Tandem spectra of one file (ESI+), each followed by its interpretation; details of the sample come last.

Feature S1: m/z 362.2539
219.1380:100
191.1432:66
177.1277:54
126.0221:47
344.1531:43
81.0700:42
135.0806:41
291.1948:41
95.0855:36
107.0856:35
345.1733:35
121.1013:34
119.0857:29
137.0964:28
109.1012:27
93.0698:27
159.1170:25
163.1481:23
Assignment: Composition C18H36NO6+; not identified further. A better scan would help confirm this. Eluted at 179 s.
Peak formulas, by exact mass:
  81.0700 C6H9+
  93.0698 C7H9+
  95.0855 C7H11+
  107.0856 C8H11+
  109.1012 C8H13+
  119.0857 C9H11+
  135.0806 C9H11O+
  137.0964 C9H13O+
  159.1170 C12H15+
  163.1481 C12H19+
  177.1277 C12H17O+
  191.1432 C13H19O+
  291.1948 C18H27O3+

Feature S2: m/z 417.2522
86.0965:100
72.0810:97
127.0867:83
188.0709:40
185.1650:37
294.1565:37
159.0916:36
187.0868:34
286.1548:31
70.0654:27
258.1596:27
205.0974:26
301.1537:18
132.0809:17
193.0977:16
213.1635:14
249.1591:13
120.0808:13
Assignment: Tentatively CC(C)CC(NC(=O)C(N)C(C)C)C(=O)NC(Cc1c[nH]c2ccccc12)C(=O)O or a related isomer (C22H32N4O4, [M+H]+). Class: Polypeptides. Eluted at 172 s.
Peak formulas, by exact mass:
  70.0654 C4H8N+
  72.0810 C4H10N+
  86.0965 C5H12N+
  120.0808 C8H10N+
  127.0867 C6H11N2O+
  132.0809 C9H10N+
  159.0916 C10H11N2+
  185.1650 C10H21N2O+
  187.0868 C11H11N2O+
  188.0709 C11H10NO2+
  193.0977 C10H13N2O2+
  205.0974 C11H13N2O2+
  213.1635 C16H21+
  249.1591 C14H21N2O2+
  258.1596 C15H20N3O+
  286.1548 C16H20N3O2+
  294.1565 C15H22N2O4+•
  301.1537 C17H21N2O3+
Candidates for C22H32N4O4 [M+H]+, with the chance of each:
  CC(C)CC(NC(=O)C(N)C(C)C)C(=O)NC(Cc1c[nH]c2ccccc12)C(=O)O (14%)
  CCC(C)C(NC(=O)C(N)C(C)C)C(=O)NC(Cc1c[nH]c2ccccc12)C(=O)O (5%)
  something else (81%)

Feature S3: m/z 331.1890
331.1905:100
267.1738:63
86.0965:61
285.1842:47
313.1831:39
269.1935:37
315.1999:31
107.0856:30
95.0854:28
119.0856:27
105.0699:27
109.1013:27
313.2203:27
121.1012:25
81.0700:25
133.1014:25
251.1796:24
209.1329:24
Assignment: Precursor loses CH2O2 to 285.1842, CH2O2 + H2O to 267.1738. Fragments with one fitting formula: 133.1014 C10H13+, 119.0856 C9H11+, 109.1013 C8H13+, 107.0856 C8H11+, 105.0699 C8H9+, 95.0854 C7H11+, 86.0965 C5H12N+, 81.0700 C6H9+. Often a marker: 86.0965 (leucine or isoleucine immonium); isomers are possible. Formula: undetermined. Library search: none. Eluted at 165 s.

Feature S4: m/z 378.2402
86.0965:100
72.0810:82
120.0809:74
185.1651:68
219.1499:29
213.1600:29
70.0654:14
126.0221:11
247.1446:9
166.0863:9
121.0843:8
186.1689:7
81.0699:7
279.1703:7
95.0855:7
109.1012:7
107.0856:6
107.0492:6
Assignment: Tentatively Val-Ile-Phe, CCC(C)C(NC(=O)C(N)C(C)C)C(=O)NC(Cc1ccccc1)C(=O)O or a related isomer (C20H31N3O4, [M+H]+). Eluted at 166 s.
Peak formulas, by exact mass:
  70.0654 C4H8N+
  72.0810 C4H10N+
  81.0699 C6H9+
  86.0965 C5H12N+
  95.0855 C7H11+
  107.0492 C7H7O+
  107.0856 C8H11+
  109.1012 C8H13+
  120.0809 C8H10N+
  166.0863 C9H12NO2+
  185.1651 C10H21N2O+
  213.1600 C11H21N2O2+
  219.1499 C13H19N2O+
  247.1446 C14H19N2O2+
  279.1703 C15H23N2O3+
Candidates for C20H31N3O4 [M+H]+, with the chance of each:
  Val-Leu-Phe, CC(C)CC(NC(=O)C(N)C(C)C)C(=O)NC(Cc1ccccc1)C(=O)O (19%)
  Val-Ile-Phe, CCC(C)C(NC(=O)C(N)C(C)C)C(=O)NC(Cc1ccccc1)C(=O)O (8%)
  something else (73%)

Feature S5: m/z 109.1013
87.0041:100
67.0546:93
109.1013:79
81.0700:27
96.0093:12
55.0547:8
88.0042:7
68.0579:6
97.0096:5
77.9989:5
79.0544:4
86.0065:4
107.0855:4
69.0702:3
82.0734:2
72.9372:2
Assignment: Composition C8H13+; not identified further. Eluted at 167 s.
Peak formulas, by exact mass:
  55.0547 C4H7+
  67.0546 C5H7+
  79.0544 C6H7+
  81.0700 C6H9+
  109.1013 C8H13+ precursor

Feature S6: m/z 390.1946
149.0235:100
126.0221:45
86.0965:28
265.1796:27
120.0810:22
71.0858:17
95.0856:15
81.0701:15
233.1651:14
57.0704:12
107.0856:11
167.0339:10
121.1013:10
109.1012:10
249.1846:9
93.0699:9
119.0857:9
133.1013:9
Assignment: Tentative formulas, best first: C18H32NO6S+ (95% of fragment height). The first would be C18H31NO6S as [M+H]+. Assuming C18H32NO6S+: assigned ions: 265.1796 C16H25O3+, 249.1846 C16H25O2+, 167.0339 C8H7O4+, 149.0235 C8H5O3+, 133.1013 C10H13+, 126.0221 C2H8NO3S+, 120.0810 C8H10N+, 119.0857 C9H11+, 109.1012 C8H13+, 107.0856 C8H11+, 95.0856 C7H11+, 93.0699 C7H9+, 86.0965 C5H12N+, 81.0701 C6H9+, 71.0858 C5H11+, 57.0704 C4H9+. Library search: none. Eluted at 182 s.

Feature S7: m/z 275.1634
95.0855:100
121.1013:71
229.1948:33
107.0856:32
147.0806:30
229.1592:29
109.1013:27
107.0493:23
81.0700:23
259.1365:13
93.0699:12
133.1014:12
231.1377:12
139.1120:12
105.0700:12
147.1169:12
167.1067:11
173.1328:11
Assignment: Precursor loses CH2O2 to 229.1592. Fragments with one fitting formula: 173.1328 C13H17+, 147.1169 C11H15+, 133.1014 C10H13+, 109.1013 C8H13+, 107.0856 C8H11+, 105.0700 C8H9+, 95.0855 C7H11+, 93.0699 C7H9+, 81.0700 C6H9+. Formula: undetermined. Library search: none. Eluted at 183 s.

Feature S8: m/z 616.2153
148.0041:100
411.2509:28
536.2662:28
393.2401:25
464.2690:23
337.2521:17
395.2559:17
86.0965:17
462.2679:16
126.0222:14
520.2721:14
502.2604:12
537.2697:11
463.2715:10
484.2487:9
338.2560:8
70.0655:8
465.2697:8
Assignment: Fragments with one fitting formula: 86.0965 C5H12N+, 70.0655 C4H8N+. Often a marker: 86.0965 (leucine or isoleucine immonium); isomers are possible. Formula: undetermined. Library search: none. Eluted at 182 s.

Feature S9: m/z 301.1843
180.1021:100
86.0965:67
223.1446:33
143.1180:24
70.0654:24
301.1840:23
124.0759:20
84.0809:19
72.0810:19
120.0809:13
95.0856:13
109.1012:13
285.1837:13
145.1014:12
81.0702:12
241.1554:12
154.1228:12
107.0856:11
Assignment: Fragments with one fitting formula: 109.1012 C8H13+, 107.0856 C8H11+, 95.0856 C7H11+, 86.0965 C5H12N+, 84.0809 C5H10N+, 81.0702 C6H9+, 72.0810 C4H10N+, 70.0654 C4H8N+. Often a marker: 86.0965 (leucine or isoleucine immonium), 84.0809 (lysine or pipecolate immonium), 70.0654 (proline immonium); isomers are possible. Formula: undetermined. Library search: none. Eluted at 156 s.

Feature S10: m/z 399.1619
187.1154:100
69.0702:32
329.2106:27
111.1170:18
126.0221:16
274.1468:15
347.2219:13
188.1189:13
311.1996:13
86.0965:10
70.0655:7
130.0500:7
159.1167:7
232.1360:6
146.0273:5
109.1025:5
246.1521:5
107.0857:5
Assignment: Fragments with one fitting formula: 159.1167 C12H15+, 130.0500 C5H8NO3+, 111.1170 C8H15+, 86.0965 C5H12N+, 70.0655 C4H8N+, 69.0702 C5H9+. Formula: undetermined. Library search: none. Eluted at 178 s.

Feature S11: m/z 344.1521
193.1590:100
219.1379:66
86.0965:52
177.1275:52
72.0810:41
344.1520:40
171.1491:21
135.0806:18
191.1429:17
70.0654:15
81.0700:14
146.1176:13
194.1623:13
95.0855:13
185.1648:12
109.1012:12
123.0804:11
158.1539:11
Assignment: Likely formula C16H25NO5S ([M+H]+, ion C16H26NO5S+). Eluted at 169 s.
Peak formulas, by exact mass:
  70.0654 C4H8N+
  72.0810 C4H10N+
  81.0700 C6H9+
  86.0965 C5H12N+
  95.0855 C7H11+
  109.1012 C8H13+
  123.0804 C8H11O+
  135.0806 C9H11O+
  146.1176 C7H16NO2+
  158.1539 C9H20NO+
  177.1275 C12H17O+
  191.1429 C13H19O+
  193.1590 C13H21O+
  219.1379 C14H19O2+
  344.1520 C16H26NO5S+ precursor

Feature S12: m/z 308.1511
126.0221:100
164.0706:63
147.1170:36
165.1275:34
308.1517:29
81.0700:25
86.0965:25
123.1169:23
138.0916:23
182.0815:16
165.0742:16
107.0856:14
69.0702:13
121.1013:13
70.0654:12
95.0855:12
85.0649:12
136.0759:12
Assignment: Likely formula C13H25NO5S ([M+H]+, ion C13H26NO5S+). Eluted at 153 s.
Peak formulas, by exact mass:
  69.0702 C5H9+
  70.0654 C4H8N+
  81.0700 C6H9+
  85.0649 C5H9O+
  86.0965 C5H12N+
  95.0855 C7H11+
  107.0856 C8H11+
  123.1169 C9H15+
  126.0221 C2H8NO3S+
  136.0759 C8H10NO+
  138.0916 C8H12NO+
  147.1170 C11H15+
  164.0706 C9H10NO2+
  165.1275 C11H17O+
  308.1517 C13H26NO5S+ precursor

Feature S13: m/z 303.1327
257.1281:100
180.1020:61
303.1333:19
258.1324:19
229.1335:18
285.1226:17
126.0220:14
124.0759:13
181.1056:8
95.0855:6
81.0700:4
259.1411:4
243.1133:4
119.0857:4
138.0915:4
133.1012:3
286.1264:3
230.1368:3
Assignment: Likely formula C16H18N2O4 ([M+H]+, ion C16H19N2O4+). Eluted at 185 s.
Peak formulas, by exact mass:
  81.0700 C6H9+
  95.0855 C7H11+
  124.0759 C7H10NO+
  180.1020 C10H14NO2+
  229.1335 C14H17N2O+
  257.1281 C15H17N2O2+
  285.1226 C16H17N2O3+
  303.1333 C16H19N2O4+ precursor
Candidates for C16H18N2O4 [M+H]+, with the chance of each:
  C=CC1=C(C)C(=CC2=C(C)C(CCC(=O)O)C(=O)N2)NC1=O (17%)
  something else (83%)

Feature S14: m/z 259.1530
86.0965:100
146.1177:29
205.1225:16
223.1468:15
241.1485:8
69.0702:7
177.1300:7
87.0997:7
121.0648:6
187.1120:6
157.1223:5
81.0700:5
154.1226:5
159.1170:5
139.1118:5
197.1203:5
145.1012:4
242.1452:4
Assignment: Precursor loses 3 H2O to 205.1225. Fragments with one fitting formula: 86.0965 C5H12N+, 81.0700 C6H9+, 69.0702 C5H9+. Often a marker: 86.0965 (leucine or isoleucine immonium); isomers are possible. Formula: undetermined. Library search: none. Eluted at 157 s.

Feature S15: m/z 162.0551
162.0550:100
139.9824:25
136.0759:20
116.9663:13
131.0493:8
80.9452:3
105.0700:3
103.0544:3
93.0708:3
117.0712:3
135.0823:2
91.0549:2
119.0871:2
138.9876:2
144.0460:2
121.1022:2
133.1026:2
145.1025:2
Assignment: Best ion formula, uncertain: C9H8NO2+. May be an in-source fragment. Eluted at 165 s.

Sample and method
Sample origin: Mus musculus
Acquired on: Q-Exactive
Preparation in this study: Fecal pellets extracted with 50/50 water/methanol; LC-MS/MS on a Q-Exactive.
Sample metadata: material: feces; cage: 11; latitude and longitude as deposited: 32.84 N, 117.26 W; medium: high-fat diet; treatment: room air control; extract: 50/50 water/methanol; time: collection 5; setting: On counter; dose: 4 weeks; genotype: LDLR knockout
Study: Mouse Fecal Metabolites
